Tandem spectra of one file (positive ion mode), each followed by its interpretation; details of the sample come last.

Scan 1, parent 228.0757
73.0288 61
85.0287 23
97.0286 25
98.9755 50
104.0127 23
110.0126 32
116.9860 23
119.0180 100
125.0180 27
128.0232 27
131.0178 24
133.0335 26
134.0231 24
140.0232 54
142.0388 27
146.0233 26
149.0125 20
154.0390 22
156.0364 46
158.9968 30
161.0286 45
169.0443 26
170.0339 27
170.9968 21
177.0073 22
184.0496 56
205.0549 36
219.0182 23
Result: Likely calcium adduct ion: CaC6H17N2O3Na+. Observed at 1.2 min.

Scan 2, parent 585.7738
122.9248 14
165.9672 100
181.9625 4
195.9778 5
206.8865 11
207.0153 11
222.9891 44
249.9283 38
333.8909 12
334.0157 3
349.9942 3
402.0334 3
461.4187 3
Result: Reads as inorganic or metal-containing ion. Observed at 1.1 min.

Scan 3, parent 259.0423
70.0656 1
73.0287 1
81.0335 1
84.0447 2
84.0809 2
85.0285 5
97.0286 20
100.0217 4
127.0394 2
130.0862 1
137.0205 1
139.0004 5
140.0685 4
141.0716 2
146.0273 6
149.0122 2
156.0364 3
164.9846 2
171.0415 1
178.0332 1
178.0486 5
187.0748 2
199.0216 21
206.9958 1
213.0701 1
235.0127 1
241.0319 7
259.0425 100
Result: Ion C8H12NaO8+, likely [M+Na]+ of C8H12O8; structure open. Observed at 1.3 min.
Annotated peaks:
- m/z 73.0287 C3H5O2+
- m/z 85.0285 C4H5O2+
- m/z 97.0286 C5H5O2+
- m/z 127.0394 C6H7O3+
- m/z 139.0004 C4H4NaO4+
- m/z 199.0216 C6H8NaO6+
- m/z 241.0319 C8H10NaO7+
- m/z 259.0425 C8H12NaO8+ (precursor)

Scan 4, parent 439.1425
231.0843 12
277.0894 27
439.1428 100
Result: Ion C15H28NaO13+, likely [M+Na]+ of C15H28O13; structure open. Observed at 1.3 min.
Annotated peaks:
- m/z 231.0843 C8H16NaO6+
- m/z 277.0894 C9H18NaO8+
- m/z 439.1428 C15H28NaO13+ (precursor)

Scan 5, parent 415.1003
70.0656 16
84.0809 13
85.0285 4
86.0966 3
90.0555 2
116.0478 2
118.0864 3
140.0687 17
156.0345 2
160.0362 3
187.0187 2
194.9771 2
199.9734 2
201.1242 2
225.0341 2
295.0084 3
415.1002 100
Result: By mass alone: 118.0864 C5H12NO2+, 90.0555 C3H8NO2+, 86.0966 C5H12N+, 85.0285 C4H5O2+, 84.0809 C5H10N+, 70.0656 C4H8N+. Often a marker: 86.0966 (leucine or isoleucine immonium), 84.0809 (lysine or pipecolate immonium), 70.0656 (proline immonium); isomers are possible. Formula: undetermined. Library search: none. Observed at 1.3 min.

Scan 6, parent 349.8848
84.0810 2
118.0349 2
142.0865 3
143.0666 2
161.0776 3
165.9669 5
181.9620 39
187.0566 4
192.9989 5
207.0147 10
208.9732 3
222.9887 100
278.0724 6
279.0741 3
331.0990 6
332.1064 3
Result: Reads as inorganic or metal-containing ion. This scan alone may not settle the call. Observed at 1.1 min.

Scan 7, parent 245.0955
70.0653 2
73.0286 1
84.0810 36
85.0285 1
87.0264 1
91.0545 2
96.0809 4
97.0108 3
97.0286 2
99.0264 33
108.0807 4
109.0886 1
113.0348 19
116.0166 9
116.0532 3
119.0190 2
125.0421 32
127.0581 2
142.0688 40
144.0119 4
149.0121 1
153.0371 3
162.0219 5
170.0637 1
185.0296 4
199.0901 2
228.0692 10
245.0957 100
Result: Ion C10H17N2O3S+, likely [M+H]+ of C10H16N2O3S; structure open. This scan alone may not settle the call. Observed at 1.3 min.
Annotated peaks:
- m/z 70.0653 C4H8N+
- m/z 84.0810 C5H10N+
- m/z 91.0545 C7H7+
- m/z 96.0809 C6H10N+
- m/z 97.0108 C5H5S+
- m/z 97.0286 C5H5O2+
- m/z 99.0264 C5H7S+
- m/z 108.0807 C7H10N+
- m/z 113.0348 C4H5N2O2+
- m/z 116.0166 C4H6NOS+
- m/z 116.0532 C5H10NS+
- m/z 125.0421 C7H9S+
- m/z 127.0581 C7H11S+
- m/z 142.0688 C7H12NS+
- m/z 144.0119 C5H6NO2S+
- m/z 153.0371 C8H9OS+
- m/z 162.0219 C5H8NO3S+
- m/z 199.0901 C9H15N2OS+
- m/z 228.0692 C10H14NO3S+
- m/z 245.0957 C10H17N2O3S+ (precursor)

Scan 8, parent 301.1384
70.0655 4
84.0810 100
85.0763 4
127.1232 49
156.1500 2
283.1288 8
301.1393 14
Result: Ion formula probably C13H21N2O6+. Observed at 1.2 min.
Annotated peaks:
- m/z 84.0810 C5H10N+
- m/z 127.1232 C7H15N2+
- m/z 283.1288 C13H19N2O5+
- m/z 301.1393 C13H21N2O6+ (precursor)

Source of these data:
Source given for the study: Solanum lycopersicum
Acquired on: Q Exactive
This injection: extract: methanol-water (1:1); method: Scherzo column, positive ESI, Q Exactive
Project: Tomato Endophyte Positive Mode
